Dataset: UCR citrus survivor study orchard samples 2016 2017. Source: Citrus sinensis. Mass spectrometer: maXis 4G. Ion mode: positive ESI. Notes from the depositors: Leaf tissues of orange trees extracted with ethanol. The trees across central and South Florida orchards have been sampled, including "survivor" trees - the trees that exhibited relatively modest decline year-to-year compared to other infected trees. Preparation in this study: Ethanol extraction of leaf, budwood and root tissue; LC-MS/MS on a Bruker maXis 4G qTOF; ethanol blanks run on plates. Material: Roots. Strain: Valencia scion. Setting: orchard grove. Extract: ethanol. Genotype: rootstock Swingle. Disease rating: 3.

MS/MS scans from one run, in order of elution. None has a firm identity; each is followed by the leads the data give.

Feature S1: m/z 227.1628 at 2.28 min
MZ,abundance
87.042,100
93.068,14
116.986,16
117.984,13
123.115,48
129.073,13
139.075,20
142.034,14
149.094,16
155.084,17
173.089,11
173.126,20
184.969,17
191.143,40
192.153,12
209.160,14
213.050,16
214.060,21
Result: Fragment formulas: 123.115 C9H15+, 87.042 C4H7O2+. Tentative composition C13H23O3+. Some main peaks are unassigned, so the spectrum may be mixed.

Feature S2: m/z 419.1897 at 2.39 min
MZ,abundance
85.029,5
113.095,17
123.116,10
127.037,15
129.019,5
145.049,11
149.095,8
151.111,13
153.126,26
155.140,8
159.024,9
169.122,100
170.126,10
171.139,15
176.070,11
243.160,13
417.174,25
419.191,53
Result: Small ions: 169.122 C10H17O2+, 123.116 C9H15+.

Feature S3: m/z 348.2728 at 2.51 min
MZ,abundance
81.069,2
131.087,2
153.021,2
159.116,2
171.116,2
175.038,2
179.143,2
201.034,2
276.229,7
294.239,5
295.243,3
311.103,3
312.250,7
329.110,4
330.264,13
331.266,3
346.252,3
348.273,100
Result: Mass differences fit 2 H2O to 312.250, 3 H2O to 294.239. Fragments: 330.264 C18H36NO4+, 312.250 C18H34NO3+, 294.239 C18H32NO2+, 276.229 C18H30NO+, 171.116 C13H15+, 81.069 C6H9+. Tentative composition C18H38NO5+. (p = 0.58)

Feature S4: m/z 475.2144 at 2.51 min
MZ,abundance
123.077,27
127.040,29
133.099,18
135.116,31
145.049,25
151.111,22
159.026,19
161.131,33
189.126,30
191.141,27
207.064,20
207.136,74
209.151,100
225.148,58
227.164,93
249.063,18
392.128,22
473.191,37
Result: Mass differences fit C12H20O10 to 151.111. Fragments: 227.164 C13H23O3+, 209.151 C13H21O2+. Likely formula C22H34O11 ([M+H]+, ion C22H35O11+). (p = 0.79)

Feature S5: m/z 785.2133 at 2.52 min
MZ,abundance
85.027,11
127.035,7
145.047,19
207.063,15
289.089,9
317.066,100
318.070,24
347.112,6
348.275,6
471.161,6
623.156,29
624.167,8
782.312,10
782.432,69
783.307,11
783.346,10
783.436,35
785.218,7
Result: Mass differences fit C6H10O5 to 623.156. Main product ions: 317.066 C16H13O7+, 207.063 C11H11O4+, 85.027 C4H5O2+. Tentative composition C34H41O21+.

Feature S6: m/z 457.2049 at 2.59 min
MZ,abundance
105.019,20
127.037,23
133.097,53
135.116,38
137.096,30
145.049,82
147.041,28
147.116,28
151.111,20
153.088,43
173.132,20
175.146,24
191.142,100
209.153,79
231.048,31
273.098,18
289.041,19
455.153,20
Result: Mass differences fit C12H20O10 to 133.097. Assigned ions: 209.153 C13H21O2+, 191.142 C13H19O+, 145.049 C6H9O4+, 135.116 C10H15+. Tentative composition C22H33O10+. (p = 0.81)

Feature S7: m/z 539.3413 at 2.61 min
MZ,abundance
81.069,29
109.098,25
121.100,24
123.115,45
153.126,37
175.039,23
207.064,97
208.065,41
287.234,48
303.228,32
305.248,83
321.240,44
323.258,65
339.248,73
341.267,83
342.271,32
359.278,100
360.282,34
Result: Mass differences fit C6H12O6 to 359.278. Small ions: 121.100 C9H13+.

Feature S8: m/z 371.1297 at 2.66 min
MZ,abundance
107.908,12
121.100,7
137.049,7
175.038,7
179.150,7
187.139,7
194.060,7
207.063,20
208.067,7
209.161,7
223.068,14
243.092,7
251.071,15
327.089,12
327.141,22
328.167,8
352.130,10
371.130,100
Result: Small ions: 121.100 C9H13+.

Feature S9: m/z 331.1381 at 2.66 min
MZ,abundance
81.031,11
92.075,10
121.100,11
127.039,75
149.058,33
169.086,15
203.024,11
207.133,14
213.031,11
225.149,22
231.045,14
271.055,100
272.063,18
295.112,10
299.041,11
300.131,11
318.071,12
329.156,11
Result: Mass differences fit C6H10O5 to 169.086. Tentative composition C15H23O8+. This scan alone may not settle the call. Some main peaks are unassigned, so the spectrum may be mixed.

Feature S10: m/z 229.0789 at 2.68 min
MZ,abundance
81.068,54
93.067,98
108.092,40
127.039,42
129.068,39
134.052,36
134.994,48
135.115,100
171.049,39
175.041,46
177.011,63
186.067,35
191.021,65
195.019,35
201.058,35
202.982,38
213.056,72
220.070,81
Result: No annotation.

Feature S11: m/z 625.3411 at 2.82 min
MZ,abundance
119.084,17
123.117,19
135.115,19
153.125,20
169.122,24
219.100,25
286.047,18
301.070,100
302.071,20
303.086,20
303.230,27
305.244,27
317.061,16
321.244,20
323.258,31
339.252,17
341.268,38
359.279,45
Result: Small ions: 169.122 C10H17O2+, 123.117 C9H15+.

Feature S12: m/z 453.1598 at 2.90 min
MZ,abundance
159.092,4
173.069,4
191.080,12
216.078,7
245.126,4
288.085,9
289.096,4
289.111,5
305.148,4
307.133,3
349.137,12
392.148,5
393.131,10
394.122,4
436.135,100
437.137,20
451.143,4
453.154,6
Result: Ranked ion formulas (unconfirmed): C19H25N4O9+ (84% of fragment height). The first would be C19H24N4O9 as [M+H]+. If C19H25N4O9+: main product ions: 436.135 C19H22N3O9+, 349.137 C17H21N2O6+, 191.080 C10H11N2O2+.

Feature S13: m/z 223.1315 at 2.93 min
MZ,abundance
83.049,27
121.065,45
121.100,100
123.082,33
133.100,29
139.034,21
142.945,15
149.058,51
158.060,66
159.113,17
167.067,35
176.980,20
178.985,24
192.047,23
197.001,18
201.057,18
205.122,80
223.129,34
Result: Mass differences fit C4H8 to 167.067. Main product ions: 205.122 C13H17O2+, 149.058 C9H9O2+, 121.100 C9H13+, 121.065 C8H9O+. Ion formula C13H19O3+; adduct and structure open.

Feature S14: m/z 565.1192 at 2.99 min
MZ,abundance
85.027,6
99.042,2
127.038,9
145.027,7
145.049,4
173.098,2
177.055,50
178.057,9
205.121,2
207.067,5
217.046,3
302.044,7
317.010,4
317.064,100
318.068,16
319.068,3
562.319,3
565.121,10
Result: Assigned ions: 317.064 C16H13O7+, 177.055 C10H9O3+. Tentatively COc1c(-c2ccc(O)c(O)c2)oc2cc(OC3OC(COC(=O)CC(=O)O)C(O)C(O)C3O)cc(O)c2c1=O or a related isomer (C25H24O15, [M+H]+). Class: Flavonoids. (p = 0.52)

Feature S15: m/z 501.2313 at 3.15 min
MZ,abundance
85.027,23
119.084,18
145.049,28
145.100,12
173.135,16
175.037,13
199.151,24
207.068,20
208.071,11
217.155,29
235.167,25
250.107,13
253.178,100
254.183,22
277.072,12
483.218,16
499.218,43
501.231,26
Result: Mass differences fit H2O to 483.218. Assigned ions: 483.218 C24H35O10+, 253.178 C15H25O3+, 235.167 C15H23O2+, 145.049 C6H9O4+, 119.084 C9H11+, 85.027 C4H5O2+. Tentative composition C24H37O11+. (p = 0.83)

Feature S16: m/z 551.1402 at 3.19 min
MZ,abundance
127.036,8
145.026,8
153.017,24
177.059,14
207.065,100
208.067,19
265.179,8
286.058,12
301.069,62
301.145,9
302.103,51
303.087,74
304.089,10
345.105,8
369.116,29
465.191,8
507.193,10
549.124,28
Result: Likely formula C25H26O14 ([M+H]+, ion C25H27O14+). This scan alone may not settle the call. (p = 0.75)

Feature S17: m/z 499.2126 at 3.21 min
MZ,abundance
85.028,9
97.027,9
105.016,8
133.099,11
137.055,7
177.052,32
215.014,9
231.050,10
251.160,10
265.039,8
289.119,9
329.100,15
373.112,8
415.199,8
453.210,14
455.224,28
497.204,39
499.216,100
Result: Mass differences fit CO2 to 455.224. Small ions: 85.028 C4H5O2+.

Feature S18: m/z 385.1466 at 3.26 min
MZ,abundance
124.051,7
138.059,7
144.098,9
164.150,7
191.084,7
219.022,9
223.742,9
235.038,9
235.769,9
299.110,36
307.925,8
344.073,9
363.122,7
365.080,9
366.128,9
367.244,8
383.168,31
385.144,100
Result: Fragment formulas: 299.110 C18H19O2S+, 191.084 C15H11+. [M+H]+ of C22H24O4S; best candidate, uncertain: Elafibranor, CSc1ccc(C(=O)C=Cc2cc(C)c(OC(C)(C)C(=O)O)c(C)c2)cc1.

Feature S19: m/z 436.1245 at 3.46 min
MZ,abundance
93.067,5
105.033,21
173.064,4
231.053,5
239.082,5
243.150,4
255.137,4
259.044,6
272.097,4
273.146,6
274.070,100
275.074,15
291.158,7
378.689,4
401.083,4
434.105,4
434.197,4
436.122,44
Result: Mass differences fit C6H10O5 to 274.070. Likely formula C20H21NO10 ([M+H]+, ion C20H22NO10+). This scan alone may not settle the call. (p = 0.84)

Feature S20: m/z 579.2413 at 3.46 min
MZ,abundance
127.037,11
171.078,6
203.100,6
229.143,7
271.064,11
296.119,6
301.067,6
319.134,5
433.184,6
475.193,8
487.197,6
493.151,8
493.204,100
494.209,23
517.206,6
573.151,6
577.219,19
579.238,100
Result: Likely formula C27H40O12 ([M+Na]+, ion C27H40NaO12+). Another ion of the same compound would help confirm this. (p = 0.75)

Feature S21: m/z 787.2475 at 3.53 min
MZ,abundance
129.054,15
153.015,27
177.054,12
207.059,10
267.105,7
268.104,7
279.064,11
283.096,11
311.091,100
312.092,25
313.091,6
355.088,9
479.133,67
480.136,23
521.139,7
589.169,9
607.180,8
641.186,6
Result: Main product ions: 311.091 C18H15O5+, 177.054 C10H9O3+, 129.054 C6H9O3+. Tentative composition C38H43O18+. (p = 0.53)

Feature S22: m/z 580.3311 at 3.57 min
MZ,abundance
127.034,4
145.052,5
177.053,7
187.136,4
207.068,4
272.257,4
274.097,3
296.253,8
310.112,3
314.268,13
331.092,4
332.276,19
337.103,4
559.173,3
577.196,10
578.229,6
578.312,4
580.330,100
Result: Assigned ions: 332.276 C18H38NO4+, 314.268 C18H36NO3+, 272.257 C16H34NO2+, 177.053 C10H9O3+. Tentative composition C27H50NO12+.

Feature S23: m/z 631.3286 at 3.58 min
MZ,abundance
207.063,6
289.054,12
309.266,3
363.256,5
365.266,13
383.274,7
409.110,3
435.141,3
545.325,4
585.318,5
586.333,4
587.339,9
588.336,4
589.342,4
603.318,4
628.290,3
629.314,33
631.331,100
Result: Mass differences fit CO2 to 587.339, CH2O2 to 585.318, C3H2O3 to 545.325.

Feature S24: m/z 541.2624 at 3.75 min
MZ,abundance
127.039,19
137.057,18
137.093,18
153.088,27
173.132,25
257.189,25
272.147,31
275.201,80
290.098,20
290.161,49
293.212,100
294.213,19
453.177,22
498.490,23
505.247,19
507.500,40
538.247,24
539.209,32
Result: Small ions: 173.132 C13H17+.

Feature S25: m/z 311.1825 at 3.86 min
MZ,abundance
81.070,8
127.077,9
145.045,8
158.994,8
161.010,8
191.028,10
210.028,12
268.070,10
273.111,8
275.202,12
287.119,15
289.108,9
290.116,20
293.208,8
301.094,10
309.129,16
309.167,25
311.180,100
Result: Tentative composition C17H27O5+. The call may need more than this one scan.
